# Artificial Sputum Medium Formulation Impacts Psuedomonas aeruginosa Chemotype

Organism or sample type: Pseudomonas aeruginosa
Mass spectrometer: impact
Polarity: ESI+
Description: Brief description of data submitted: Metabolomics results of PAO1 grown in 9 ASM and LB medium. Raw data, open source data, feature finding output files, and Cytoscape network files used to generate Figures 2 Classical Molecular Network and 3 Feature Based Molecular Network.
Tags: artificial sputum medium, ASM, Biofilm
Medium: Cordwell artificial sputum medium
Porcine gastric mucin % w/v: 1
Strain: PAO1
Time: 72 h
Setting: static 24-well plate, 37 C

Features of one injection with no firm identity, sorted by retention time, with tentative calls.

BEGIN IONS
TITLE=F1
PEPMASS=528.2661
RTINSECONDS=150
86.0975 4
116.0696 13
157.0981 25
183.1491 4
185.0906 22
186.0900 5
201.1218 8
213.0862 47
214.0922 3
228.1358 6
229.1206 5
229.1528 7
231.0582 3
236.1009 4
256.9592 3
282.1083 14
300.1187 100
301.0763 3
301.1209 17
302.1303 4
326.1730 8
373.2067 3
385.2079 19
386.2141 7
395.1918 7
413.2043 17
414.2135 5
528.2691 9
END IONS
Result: Likely formula C23H37N5O9 ([M+H]+, ion C23H38N5O9+). Estimated probability 0.79.
Annotated peaks: 86.0975 C5H12N+; 116.0696 C5H10NO2+; 157.0981 C7H13N2O2+; 185.0906 C8H13N2O3+; 186.0900 C12H12NO+; 201.1218 C9H17N2O3+; 213.0862 C9H13N2O4+; 229.1206 C15H17O2+; 236.1009 C11H14N3O3+; 282.1083 C12H16N3O5+; 300.1187 C12H18N3O6+; 302.1303 C7H20N5O8+; 395.1918 C18H27N4O6+; 528.2691 C23H38N5O9+ precursor

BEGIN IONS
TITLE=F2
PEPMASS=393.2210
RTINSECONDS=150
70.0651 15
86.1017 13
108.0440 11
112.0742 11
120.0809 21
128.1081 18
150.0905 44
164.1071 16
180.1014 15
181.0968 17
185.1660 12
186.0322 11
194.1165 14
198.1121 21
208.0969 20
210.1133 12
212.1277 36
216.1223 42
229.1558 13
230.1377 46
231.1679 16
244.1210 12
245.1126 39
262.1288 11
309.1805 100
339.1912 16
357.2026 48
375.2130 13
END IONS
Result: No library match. Candidate ion formulas, none certain: C17H33N2O8+ 0.51. If right, neutral C17H32N2O8, [M+H]+. Assuming C17H33N2O8+: fragment formulas: 375.2130 C17H31N2O7+, 357.2026 C17H29N2O6+, 339.1912 C17H27N2O5+, 309.1805 C16H25N2O4+, 262.1288 C11H20NO6+, 245.1126 C10H17N2O5+, 231.1679 C11H23N2O3+, 230.1377 C11H20NO4+, 229.1558 C11H21N2O3+, 216.1223 C10H18NO4+, 212.1277 C11H18NO3+, 210.1133 C11H16NO3+, 208.0969 C11H14NO3+, 198.1121 C10H16NO3+, 194.1165 C11H16NO2+, 181.0968 C9H13N2O2+, 180.1014 C10H14NO2+, 164.1071 C10H14NO+, 150.0905 C9H12NO+, 128.1081 C7H14NO+, 120.0809 C8H10N+, 112.0742 C6H10NO+, 108.0440 C6H6NO+, 70.0651 C4H8N+. Neutral losses: H2O to 375.2130, 2 H2O to 357.2026, 3 H2O to 339.1912, C6H10O5 to 231.1679.

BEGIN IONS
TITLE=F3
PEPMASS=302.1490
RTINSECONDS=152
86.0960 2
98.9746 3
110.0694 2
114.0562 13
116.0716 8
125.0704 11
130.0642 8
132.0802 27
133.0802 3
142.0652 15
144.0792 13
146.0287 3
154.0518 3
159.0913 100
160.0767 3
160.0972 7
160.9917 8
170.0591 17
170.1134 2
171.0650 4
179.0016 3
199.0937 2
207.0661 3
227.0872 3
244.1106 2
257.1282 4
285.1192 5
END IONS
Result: [M+H]+ of C16H19N3O3; probably trp-pro, NC(Cc1c[nH]c2ccccc12)C(=O)N1CCCC1C(=O)O or a near isomer. Class: Carboxylic acids and derivatives. Estimated probability 0.82.
Annotated peaks: 116.0716 C5H10NO2+; 125.0704 C6H9N2O+; 130.0642 C9H8N+; 132.0802 C9H10N+; 142.0652 C10H8N+; 144.0792 C10H10N+; 159.0913 C10H11N2+; 170.0591 C11H8NO+
Structure candidates for C16H19N3O3 [M+H]+, most likely first: trp-pro, NC(Cc1c[nH]c2ccccc12)C(=O)N1CCCC1C(=O)O (82%); none of these (18%)

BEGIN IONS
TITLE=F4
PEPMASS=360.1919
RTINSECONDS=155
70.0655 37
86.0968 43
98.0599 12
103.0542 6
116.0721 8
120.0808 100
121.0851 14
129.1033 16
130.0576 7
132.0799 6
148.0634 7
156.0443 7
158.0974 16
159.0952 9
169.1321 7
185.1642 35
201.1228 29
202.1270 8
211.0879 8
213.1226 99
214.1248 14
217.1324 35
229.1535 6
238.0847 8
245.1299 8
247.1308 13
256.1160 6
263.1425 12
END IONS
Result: Best ion formula, uncertain: C19H26N3O4+. A better scan would help confirm this. Estimated probability 0.71.
Annotated peaks: 70.0655 C4H8N+; 86.0968 C5H12N+; 98.0599 C5H8NO+; 103.0542 C8H7+; 120.0808 C8H10N+; 129.1033 C6H13N2O+; 132.0799 C9H10N+; 156.0443 C10H6NO+; 158.0974 C11H12N+; 169.1321 C9H17N2O+; 185.1642 C10H21N2O+; 201.1228 C9H17N2O3+; 211.0879 C13H11N2O+; 213.1226 C10H17N2O3+; 217.1324 C13H17N2O+; 229.1535 C11H21N2O3+; 245.1299 C14H17N2O2+
Structure candidates for C19H25N3O4 [M+H]+, most likely first: Phe-Pro-Pro, NC(Cc1ccccc1)C(=O)N1CCCC1C(=O)N1CCCC1C(=O)O (25%); Pro-Phe-Pro, O=C(NC(Cc1ccccc1)C(=O)N1CCCC1C(=O)O)C1CCCN1 (12%); none of these (63%)

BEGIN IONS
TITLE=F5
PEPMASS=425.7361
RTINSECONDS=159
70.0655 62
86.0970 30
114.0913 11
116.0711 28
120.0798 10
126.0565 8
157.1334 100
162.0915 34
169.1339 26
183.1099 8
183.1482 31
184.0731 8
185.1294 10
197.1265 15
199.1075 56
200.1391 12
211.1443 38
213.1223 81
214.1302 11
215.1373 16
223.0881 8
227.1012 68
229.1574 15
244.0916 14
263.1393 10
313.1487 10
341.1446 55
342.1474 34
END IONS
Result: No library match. No formula scored well. Low-mass fragments fit 116.0711 C5H10NO2+, 86.0970 C5H12N+, 70.0655 C4H8N+. Often a marker: 70.0655 (proline immonium); isomers are possible.

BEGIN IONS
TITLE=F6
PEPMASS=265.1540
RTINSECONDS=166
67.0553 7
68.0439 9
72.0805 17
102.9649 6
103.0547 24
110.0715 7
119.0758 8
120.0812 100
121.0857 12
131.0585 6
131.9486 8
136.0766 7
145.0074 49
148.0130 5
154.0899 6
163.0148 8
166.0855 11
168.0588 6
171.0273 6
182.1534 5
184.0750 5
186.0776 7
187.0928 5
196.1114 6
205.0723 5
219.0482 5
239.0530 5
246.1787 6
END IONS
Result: Likely formula C14H20N2O3 ([M+H]+, ion C14H21N2O3+). Class: Carboxylic acids and derivatives. Estimated probability 0.86.
Annotated peaks: 67.0553 C5H7+; 72.0805 C4H10N+; 103.0547 C8H7+; 120.0812 C8H10N+; 136.0766 C8H10NO+; 166.0855 C9H12NO2+; 182.1534 C11H20NO+; 184.0750 C12H10NO+

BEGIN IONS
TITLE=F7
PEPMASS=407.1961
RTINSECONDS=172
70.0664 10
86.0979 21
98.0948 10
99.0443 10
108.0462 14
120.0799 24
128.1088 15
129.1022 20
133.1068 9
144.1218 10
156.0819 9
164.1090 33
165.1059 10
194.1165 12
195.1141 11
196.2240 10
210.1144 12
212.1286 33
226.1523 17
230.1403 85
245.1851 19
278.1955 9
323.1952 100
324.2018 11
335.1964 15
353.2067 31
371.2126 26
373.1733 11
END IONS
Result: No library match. No formula scored well. Low-mass fragments fit 98.0948 C6H12N+, 70.0664 C4H8N+.

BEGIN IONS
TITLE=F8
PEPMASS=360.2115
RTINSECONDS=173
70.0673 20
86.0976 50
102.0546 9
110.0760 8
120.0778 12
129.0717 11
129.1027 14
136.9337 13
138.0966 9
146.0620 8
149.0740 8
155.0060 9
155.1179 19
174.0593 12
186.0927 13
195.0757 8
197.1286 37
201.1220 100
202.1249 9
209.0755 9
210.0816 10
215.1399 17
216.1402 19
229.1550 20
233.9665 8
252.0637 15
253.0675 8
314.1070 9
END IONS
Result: Tentatively Asp-Leu-Ile, CCC(C)C(NC(=O)C(CC(C)C)NC(=O)C(N)CC(=O)O)C(=O)O or a related isomer (C16H29N3O6, [M+H]+). Class: Polypeptides. A better scan would help confirm this. Estimated probability 0.51.
Annotated peaks: 102.0546 C4H8NO2+; 129.1027 C6H13N2O+; 155.1179 C8H15N2O+; 195.0757 C9H11N2O3+; 197.1286 C10H17N2O2+; 201.1220 C9H17N2O3+; 209.0755 C6H13N2O6+; 215.1399 C10H19N2O3+; 229.1550 C11H21N2O3+
Structure candidates for C16H29N3O6 [M+H]+, most likely first: Asp-Ile-Ile, CCC(C)C(NC(=O)C(NC(=O)C(N)CC(=O)O)C(C)CC)C(=O)O (10%); Asp-Leu-Ile, CCC(C)C(NC(=O)C(CC(C)C)NC(=O)C(N)CC(=O)O)C(=O)O (7%); Asp-Leu-Leu, CC(C)CC(NC(=O)C(CC(C)C)NC(=O)C(N)CC(=O)O)C(=O)O (7%); Asp-Ile-Leu, CCC(C)C(NC(=O)C(N)CC(=O)O)C(=O)NC(CC(C)C)C(=O)O (7%); none of these (69%)

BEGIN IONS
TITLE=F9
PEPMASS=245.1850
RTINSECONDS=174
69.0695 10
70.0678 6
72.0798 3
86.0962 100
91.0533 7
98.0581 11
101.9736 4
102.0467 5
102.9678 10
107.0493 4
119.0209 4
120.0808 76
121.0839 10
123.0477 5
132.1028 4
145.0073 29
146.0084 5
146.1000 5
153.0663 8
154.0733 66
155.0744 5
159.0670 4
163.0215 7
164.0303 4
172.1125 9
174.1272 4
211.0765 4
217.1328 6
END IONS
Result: Likely formula C12H24N2O3 ([M+H]+, ion C12H25N2O3+). Class: Carboxylic acids and derivatives. Estimated probability 0.82.
Annotated peaks: 69.0695 C5H9+; 86.0962 C5H12N+; 91.0533 C7H7+; 120.0808 C8H10N+; 132.1028 C6H14NO2+; 174.1272 C12H16N+
Structure candidates for C12H24N2O3 [M+H]+, most likely first: Leucylleucine, CC(C)CC(N)C(=O)NC(CC(C)C)C(=O)O (7%); H-Ile-Leu-OH, CCC(C)C(N)C(=O)NC(CC(C)C)C(=O)O (5%); H-Leu-Ile-OH, CCC(C)C(NC(=O)C(N)CC(C)C)C(=O)O (4%); Isoleucylisoleucine, CCC(C)C(N)C(=O)NC(C(=O)O)C(C)CC (4%); none of these (80%)

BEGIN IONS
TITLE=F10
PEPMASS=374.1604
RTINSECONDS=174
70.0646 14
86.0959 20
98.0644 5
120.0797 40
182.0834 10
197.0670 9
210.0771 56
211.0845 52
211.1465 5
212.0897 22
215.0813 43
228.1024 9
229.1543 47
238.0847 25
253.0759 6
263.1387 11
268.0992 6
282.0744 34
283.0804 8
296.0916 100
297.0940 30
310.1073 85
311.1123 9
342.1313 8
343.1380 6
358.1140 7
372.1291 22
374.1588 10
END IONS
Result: The ion is C20H24NO6+. A better scan would help confirm this. Estimated probability 0.91.
Annotated peaks: 70.0646 C4H8N+; 86.0959 C5H12N+; 120.0797 C8H10N+; 210.0771 C10H12NO4+; 211.1465 C16H19+; 228.1024 C14H14NO2+; 238.0847 C15H12NO2+; 296.0916 C17H14NO4+; 310.1073 C18H16NO4+; 342.1313 C19H20NO5+; 374.1588 C20H24NO6+ precursor
Structure candidates for C20H23NO6 [M+H]+, most likely first: COCOc1c(OC)ccc2[nH]c(-c3cc(OC)c(OC)c(OC)c3)cc12 (12%); COCOc1c(OC)ccc2cc(-c3cc(OC)c(OC)c(OC)c3)[nH]c12 (8%); COC(=O)C1=C(C)N(C)C(C)=C(C(=O)OC)C1c1ccc(C(=O)OC)cc1 (6%); none of these (74%)

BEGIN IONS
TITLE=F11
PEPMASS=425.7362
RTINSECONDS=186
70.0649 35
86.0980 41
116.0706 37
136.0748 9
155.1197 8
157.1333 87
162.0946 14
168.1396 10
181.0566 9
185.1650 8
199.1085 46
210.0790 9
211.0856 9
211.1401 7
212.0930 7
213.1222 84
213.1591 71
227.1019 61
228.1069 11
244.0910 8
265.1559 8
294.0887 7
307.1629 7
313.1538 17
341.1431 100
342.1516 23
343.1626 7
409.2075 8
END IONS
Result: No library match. No formula scored well. Low-mass fragments fit 116.0706 C5H10NO2+, 70.0649 C4H8N+. Often a marker: 70.0649 (proline immonium); isomers are possible.

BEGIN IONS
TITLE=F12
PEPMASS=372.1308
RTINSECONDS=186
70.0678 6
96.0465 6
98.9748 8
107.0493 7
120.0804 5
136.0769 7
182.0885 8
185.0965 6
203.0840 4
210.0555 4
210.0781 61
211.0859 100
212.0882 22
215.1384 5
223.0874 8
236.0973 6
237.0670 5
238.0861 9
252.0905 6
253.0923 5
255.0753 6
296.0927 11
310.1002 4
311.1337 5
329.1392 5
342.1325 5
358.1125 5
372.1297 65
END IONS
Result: [M+H]+ of C20H16F3N3O; best candidate, uncertain: O=C(Nc1cccc(C(F)(F)F)c1)c1ccccc1NCc1ccncc1. A better scan would help confirm this. Estimated probability 0.62.
Annotated peaks: 107.0493 C7H7O+; 185.0965 C13H13O+; 203.0840 C16H11+; 211.0859 C13H11N2O+; 223.0874 C14H11N2O+; 236.0973 C12H12F2N3+; 252.0905 C15H11FN3+; 253.0923 C13H12F3N2+; 255.0753 C12H10F3N2O+; 310.1002 C19H14F2NO+; 311.1337 C19H17F2N2+; 358.1125 C19H15F3N3O+; 372.1297 C20H17F3N3O+ precursor
Structure candidates for C20H16F3N3O [M+H]+, most likely first: O=C(Nc1cccc(C(F)(F)F)c1)c1ccccc1NCc1ccncc1 (62%); none of these (38%)

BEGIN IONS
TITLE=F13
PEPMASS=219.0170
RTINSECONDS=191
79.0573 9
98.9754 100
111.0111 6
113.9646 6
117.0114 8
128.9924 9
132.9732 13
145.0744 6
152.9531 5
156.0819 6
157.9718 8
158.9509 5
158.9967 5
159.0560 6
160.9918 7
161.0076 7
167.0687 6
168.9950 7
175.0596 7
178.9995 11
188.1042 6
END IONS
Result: Reads as inorganic or metal-containing ion. A better scan would help confirm this. Estimated probability 0.78.

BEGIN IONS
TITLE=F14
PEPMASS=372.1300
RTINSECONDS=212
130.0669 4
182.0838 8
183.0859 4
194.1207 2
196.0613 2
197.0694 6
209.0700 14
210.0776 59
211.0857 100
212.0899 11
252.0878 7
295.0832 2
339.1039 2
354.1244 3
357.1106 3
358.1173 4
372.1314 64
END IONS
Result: [M+H]+ of C20H16F3N3O; best candidate, uncertain: O=C(Nc1cccc(C(F)(F)F)c1)c1ccccc1NCc1ccncc1. A better scan would help confirm this. Estimated probability 0.61.
Annotated peaks: 197.0694 C12H9N2O+; 209.0700 C13H9N2O+; 211.0857 C13H11N2O+; 372.1314 C20H17F3N3O+ precursor
Structure candidates for C20H16F3N3O [M+H]+, most likely first: O=C(Nc1cccc(C(F)(F)F)c1)c1ccccc1NCc1ccncc1 (61%); none of these (39%)

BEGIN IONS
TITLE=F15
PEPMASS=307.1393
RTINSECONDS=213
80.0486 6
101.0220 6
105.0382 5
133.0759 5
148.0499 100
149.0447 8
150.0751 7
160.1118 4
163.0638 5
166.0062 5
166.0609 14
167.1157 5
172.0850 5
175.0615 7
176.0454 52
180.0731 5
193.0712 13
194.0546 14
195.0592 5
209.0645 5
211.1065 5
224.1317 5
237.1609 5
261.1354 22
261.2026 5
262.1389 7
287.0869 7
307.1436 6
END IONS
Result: Best ion formula, uncertain: C14H19N4O4+. Estimated probability 0.56.
Annotated peaks: 80.0486 C5H6N+; 133.0759 C8H9N2+; 148.0499 C7H6N3O+; 149.0447 C6H5N4O+; 150.0751 C5H12NO4+; 160.1118 C11H14N+; 166.0609 C7H8N3O2+; 172.0850 C10H10N3+; 175.0615 C8H7N4O+; 176.0454 C8H6N3O2+; 193.0712 C8H9N4O2+; 194.0546 C8H8N3O3+; 209.0645 C8H9N4O3+; 211.1065 C10H15N2O3+; 261.1354 C13H17N4O2+

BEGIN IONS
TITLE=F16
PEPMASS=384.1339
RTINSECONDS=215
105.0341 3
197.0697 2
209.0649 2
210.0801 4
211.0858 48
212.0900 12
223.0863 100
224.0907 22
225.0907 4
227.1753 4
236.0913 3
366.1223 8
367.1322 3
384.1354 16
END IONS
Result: Likely formula C23H17N3O3 ([M+H]+, ion C23H18N3O3+). A better scan would help confirm this. Estimated probability 0.71.
Annotated peaks: 211.0858 C13H11N2O+; 223.0863 C14H11N2O+; 366.1223 C23H16N3O2+; 384.1354 C23H18N3O3+ precursor

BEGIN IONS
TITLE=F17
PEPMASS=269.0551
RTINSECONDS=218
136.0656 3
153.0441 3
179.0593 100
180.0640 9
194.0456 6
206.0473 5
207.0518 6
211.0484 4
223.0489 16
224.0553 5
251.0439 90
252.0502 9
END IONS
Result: [M+H]+ of C14H8N2O4, probably Phenazine-1,6-dicarboxylic acid, O=C(O)c1cccc2nc3c(C(=O)O)cccc3nc12. Class: Diazanaphthalenes. Estimated probability 0.79.
Annotated peaks: 179.0593 C12H7N2+; 223.0489 C13H7N2O2+
Structure candidates for C14H8N2O4 [M+H]+, most likely first: Phenazine-1,6-dicarboxylic acid, O=C(O)c1cccc2nc3c(C(=O)O)cccc3nc12 (79%); none of these (21%)

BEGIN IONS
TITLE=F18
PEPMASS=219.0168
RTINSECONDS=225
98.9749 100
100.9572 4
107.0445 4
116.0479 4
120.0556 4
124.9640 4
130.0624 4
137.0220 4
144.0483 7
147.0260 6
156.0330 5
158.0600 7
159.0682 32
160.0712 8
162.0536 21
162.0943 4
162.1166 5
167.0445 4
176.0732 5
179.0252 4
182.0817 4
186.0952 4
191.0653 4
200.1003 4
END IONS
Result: Reads as inorganic or metal-containing ion. A better scan would help confirm this. Estimated probability 0.78.

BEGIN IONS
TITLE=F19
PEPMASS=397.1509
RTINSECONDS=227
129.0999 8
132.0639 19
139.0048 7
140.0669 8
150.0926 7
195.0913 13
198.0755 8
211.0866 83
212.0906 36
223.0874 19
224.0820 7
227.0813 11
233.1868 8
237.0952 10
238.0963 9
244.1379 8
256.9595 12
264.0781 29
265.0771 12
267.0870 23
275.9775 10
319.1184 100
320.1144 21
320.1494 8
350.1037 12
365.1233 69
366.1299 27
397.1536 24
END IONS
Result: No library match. No formula scored well. Neutral losses: CH4O to 365.1233. Low-mass fragments fit 132.0639 C5H10NO3+.
